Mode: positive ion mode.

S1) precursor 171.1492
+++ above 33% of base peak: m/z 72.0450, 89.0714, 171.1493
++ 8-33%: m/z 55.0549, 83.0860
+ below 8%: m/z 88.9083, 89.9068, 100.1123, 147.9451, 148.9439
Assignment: Ion C9H19N2O+, likely [M+H]+ of C9H18N2O; structure open. Retention 495 s.
Ranked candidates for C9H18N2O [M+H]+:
  3-Cyclohexyl-1,1-dimethylurea, CN(C)C(=O)NC1CCCCC1 28%
  something else 72%
Peak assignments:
  55.0549 C4H7+
  72.0450 C3H6NO+ (C6H13N lost)
  83.0860 C6H11+ (C3H8N2O lost)
  89.0714 C3H9N2O+ (C6H10 lost)
  100.1123 C6H14N+ (C3H5NO lost)
  171.1493 C9H19N2O+ (precursor)

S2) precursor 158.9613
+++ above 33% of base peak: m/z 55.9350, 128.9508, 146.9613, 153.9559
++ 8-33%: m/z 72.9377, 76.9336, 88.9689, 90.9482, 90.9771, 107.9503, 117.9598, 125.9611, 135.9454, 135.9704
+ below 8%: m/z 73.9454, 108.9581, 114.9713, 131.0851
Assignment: Likely inorganic or metal-containing ion. Retention 496 s.

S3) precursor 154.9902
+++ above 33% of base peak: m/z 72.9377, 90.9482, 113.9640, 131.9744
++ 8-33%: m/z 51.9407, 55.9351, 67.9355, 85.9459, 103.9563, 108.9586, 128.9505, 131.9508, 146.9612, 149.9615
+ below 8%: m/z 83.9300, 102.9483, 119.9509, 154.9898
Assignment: Likely inorganic or metal-containing ion. Retention 497 s.

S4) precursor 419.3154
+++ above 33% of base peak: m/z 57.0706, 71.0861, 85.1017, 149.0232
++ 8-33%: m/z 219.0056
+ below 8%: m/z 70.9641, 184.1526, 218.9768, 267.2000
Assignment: Ion C26H43O4+, likely [M+H]+ of C26H42O4; structure open. Likely class: Benzene and substituted derivatives. Retention 498 s.
Ranked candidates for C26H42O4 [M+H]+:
  Diisononyl phthalate, CC(C)CCCCCCOC(=O)c1ccccc1C(=O)OCCCCCCC(C)C 30%
  Bis(3,5,5-trimethylhexyl) phthalate, CC(CCOC(=O)c1ccccc1C(=O)OCCC(C)CC(C)(C)C)CC(C)(C)C 5%
  bis(2,4-dimethylheptyl) benzene-1,2-dicarboxylate, CCCC(C)CC(C)COC(=O)c1ccccc1C(=O)OCC(C)CC(C)CCC 3%
  something else 62%
Peak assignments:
  57.0706 C4H9+
  71.0861 C5H11+
  85.1017 C6H13+
  149.0232 C8H5O3+

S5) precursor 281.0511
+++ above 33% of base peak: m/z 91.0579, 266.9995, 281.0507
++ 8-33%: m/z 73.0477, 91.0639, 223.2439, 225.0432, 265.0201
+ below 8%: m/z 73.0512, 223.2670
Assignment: Likely siloxane background ion. Retention 498 s.

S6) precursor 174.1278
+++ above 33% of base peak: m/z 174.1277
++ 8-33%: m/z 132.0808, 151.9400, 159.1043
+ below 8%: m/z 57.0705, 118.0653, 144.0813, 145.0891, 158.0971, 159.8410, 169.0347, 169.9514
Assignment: Likely 2,2,4-Trimethyl-1,2-dihydroquinoline, CC1=CC(C)(C)Nc2ccccc21 or a close isomer (C12H15N, [M+H]+). Likely class: Quinolines and derivatives. Retention 498 s.
Ranked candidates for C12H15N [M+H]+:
  2,2,4-Trimethyl-1,2-dihydroquinoline, CC1=CC(C)(C)Nc2ccccc21 44%
  something else 56%
Peak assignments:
  57.0705 C4H9+
  118.0653 C8H8N+ (C4H8 lost)
  132.0808 C9H10N+ (C3H6 lost)
  144.0813 C10H10N+ (C2H6 lost)
  145.0891 C10H11N+•
  158.0971 C11H12N+ (CH4 lost)
  159.1043 C11H13N+•
  174.1277 C12H16N+ (precursor)

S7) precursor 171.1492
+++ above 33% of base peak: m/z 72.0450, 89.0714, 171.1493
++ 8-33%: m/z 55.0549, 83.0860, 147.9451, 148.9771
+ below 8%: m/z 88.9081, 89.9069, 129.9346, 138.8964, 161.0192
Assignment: Ion C9H19N2O+, likely [M+H]+ of C9H18N2O; structure open. Retention 501 s.
Ranked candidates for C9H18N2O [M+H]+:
  3-Cyclohexyl-1,1-dimethylurea, CN(C)C(=O)NC1CCCCC1 28%
  something else 72%
Peak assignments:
  55.0549 C4H7+
  72.0450 C3H6NO+ (C6H13N lost)
  83.0860 C6H11+ (C3H8N2O lost)
  89.0714 C3H9N2O+ (C6H10 lost)
  171.1493 C9H19N2O+ (precursor)

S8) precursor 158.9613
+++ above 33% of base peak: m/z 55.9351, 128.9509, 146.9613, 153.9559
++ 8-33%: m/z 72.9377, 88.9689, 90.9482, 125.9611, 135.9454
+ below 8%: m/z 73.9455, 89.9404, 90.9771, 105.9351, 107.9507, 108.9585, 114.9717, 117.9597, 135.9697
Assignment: Likely inorganic or metal-containing ion. Retention 501 s.

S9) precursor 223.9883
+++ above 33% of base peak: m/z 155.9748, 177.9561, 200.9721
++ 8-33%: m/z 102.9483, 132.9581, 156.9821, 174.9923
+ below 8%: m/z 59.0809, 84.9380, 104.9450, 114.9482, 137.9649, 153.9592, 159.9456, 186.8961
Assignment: Likely inorganic or metal-containing ion. Retention 502 s.

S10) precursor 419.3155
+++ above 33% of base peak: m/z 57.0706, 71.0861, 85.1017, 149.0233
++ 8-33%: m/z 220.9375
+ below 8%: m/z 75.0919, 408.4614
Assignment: Ion C26H43O4+, likely [M+H]+ of C26H42O4; structure open. Likely class: Benzene and substituted derivatives. Retention 503 s.
Ranked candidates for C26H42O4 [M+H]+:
  Diisononyl phthalate, CC(C)CCCCCCOC(=O)c1ccccc1C(=O)OCCCCCCC(C)C 30%
  Bis(3,5,5-trimethylhexyl) phthalate, CC(CCOC(=O)c1ccccc1C(=O)OCCC(C)CC(C)(C)C)CC(C)(C)C 5%
  bis(2,4-dimethylheptyl) benzene-1,2-dicarboxylate, CCCC(C)CC(C)COC(=O)c1ccccc1C(=O)OCC(C)CC(C)CCC 3%
  something else 62%
Peak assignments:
  57.0706 C4H9+
  71.0861 C5H11+
  85.1017 C6H13+
  149.0233 C8H5O3+

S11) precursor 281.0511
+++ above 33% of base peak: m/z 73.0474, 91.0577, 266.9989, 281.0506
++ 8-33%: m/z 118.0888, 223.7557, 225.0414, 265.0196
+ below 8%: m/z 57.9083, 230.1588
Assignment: Likely siloxane background ion. Retention 503 s.

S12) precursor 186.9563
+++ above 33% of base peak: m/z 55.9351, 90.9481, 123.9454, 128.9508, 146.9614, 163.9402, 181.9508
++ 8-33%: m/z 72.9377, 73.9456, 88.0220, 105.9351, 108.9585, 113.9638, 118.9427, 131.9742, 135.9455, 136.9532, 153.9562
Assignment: Likely inorganic or metal-containing ion. Retention 503 s.

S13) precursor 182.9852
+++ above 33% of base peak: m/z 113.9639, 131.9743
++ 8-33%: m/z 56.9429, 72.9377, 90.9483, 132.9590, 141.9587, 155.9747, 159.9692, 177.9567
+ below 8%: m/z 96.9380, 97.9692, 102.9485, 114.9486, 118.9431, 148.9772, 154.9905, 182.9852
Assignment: Likely inorganic or metal-containing ion. Retention 504 s.

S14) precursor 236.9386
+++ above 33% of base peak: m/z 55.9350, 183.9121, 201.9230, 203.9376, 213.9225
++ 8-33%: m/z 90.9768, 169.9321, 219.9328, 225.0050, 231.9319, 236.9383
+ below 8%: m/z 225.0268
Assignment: Likely inorganic or metal-containing ion. Retention 505 s.

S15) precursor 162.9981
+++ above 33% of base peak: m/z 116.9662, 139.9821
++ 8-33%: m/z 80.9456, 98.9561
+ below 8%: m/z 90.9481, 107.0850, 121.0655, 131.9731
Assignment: Likely inorganic or metal-containing ion. Retention 505 s.

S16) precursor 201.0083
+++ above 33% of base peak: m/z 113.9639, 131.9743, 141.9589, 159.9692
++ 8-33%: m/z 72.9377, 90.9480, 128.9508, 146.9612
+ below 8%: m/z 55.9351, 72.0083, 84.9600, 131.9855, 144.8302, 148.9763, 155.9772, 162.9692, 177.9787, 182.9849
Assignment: Likely inorganic or metal-containing ion. Retention 506 s.

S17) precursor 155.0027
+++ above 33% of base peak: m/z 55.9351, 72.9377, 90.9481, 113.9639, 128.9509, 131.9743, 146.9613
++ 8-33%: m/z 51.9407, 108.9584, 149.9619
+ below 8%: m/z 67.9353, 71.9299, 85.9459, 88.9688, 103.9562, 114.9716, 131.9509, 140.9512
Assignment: Likely inorganic or metal-containing ion. Retention 506 s.

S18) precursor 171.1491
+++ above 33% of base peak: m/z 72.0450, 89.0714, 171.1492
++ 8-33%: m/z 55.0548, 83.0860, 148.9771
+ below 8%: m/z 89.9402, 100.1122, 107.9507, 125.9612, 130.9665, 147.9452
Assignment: Ion C9H19N2O+, likely [M+H]+ of C9H18N2O; structure open. Retention 506 s.
Ranked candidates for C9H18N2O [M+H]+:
  3-Cyclohexyl-1,1-dimethylurea, CN(C)C(=O)NC1CCCCC1 28%
  something else 72%
Peak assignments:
  55.0548 C4H7+
  72.0450 C3H6NO+ (C6H13N lost)
  83.0860 C6H11+ (C3H8N2O lost)
  89.0714 C3H9N2O+ (C6H10 lost)
  171.1492 C9H19N2O+ (precursor)

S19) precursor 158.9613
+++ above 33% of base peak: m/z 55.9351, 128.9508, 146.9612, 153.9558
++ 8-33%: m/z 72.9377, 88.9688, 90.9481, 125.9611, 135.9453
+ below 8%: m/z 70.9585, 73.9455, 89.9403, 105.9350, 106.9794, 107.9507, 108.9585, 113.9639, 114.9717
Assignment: Likely inorganic or metal-containing ion. Retention 506 s.

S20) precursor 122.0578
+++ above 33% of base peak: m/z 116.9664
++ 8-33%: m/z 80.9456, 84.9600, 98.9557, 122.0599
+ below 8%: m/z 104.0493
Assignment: Likely inorganic or metal-containing ion. Retention 507 s.

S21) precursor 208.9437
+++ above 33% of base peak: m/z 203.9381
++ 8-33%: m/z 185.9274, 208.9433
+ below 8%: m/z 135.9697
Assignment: Likely inorganic or metal-containing ion. This scan alone may not settle the call. Retention 508 s.

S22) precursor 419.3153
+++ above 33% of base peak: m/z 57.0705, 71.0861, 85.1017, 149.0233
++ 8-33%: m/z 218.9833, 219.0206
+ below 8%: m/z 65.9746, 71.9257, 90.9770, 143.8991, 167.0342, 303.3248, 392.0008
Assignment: Ion C26H43O4+, likely [M+H]+ of C26H42O4; structure open. Likely class: Benzene and substituted derivatives. Retention 508 s.
Ranked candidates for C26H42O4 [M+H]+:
  Diisononyl phthalate, CC(C)CCCCCCOC(=O)c1ccccc1C(=O)OCCCCCCC(C)C 30%
  Bis(3,5,5-trimethylhexyl) phthalate, CC(CCOC(=O)c1ccccc1C(=O)OCCC(C)CC(C)(C)C)CC(C)(C)C 5%
  bis(2,4-dimethylheptyl) benzene-1,2-dicarboxylate, CCCC(C)CC(C)COC(=O)c1ccccc1C(=O)OCC(C)CC(C)CCC 3%
  something else 62%
Peak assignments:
  57.0705 C4H9+
  71.0861 C5H11+
  85.1017 C6H13+
  149.0233 C8H5O3+

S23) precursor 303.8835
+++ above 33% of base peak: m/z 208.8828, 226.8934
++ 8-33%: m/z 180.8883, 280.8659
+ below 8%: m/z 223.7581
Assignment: Likely inorganic or metal-containing ion. Retention 509 s.

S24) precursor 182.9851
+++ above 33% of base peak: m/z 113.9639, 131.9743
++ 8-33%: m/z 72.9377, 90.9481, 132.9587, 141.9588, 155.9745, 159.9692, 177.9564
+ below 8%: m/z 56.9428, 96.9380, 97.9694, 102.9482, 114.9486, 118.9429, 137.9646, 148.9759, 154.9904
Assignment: Likely inorganic or metal-containing ion. Retention 510 s.

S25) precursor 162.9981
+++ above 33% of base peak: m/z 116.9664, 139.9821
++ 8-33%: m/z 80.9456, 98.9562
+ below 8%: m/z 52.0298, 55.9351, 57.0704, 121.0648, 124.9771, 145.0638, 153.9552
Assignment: Likely inorganic or metal-containing ion. Retention 511 s.

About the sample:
Organisms in the study include: Botrytis cinerea, Bacillus subtilis
Mass spectrometer: Q Exactive HF
Study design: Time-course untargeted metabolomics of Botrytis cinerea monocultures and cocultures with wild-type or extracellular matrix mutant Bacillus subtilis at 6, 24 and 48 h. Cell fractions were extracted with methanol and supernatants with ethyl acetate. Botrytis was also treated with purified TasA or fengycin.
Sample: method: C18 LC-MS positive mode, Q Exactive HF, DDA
Title: Botrytis-Bacillus - Interaction
Repository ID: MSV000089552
